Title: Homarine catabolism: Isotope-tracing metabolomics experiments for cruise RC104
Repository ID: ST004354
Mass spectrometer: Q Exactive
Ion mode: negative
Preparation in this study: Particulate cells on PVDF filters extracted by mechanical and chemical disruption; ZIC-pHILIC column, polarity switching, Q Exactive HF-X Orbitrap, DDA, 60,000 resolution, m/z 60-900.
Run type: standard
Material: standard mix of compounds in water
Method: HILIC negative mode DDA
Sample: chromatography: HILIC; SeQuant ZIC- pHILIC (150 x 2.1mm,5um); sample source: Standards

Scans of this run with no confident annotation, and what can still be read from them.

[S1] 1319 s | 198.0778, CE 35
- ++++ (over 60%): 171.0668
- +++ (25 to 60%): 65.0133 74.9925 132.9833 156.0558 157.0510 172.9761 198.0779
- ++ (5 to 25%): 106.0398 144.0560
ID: No formula scored well. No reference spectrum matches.

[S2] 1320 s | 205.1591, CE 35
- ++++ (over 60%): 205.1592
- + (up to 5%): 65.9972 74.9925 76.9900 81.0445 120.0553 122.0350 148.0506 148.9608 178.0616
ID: No formula scored well. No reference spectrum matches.

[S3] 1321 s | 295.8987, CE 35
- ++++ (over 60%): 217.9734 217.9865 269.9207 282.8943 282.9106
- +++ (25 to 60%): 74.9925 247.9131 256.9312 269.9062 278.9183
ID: Likely inorganic or metal-containing ion.
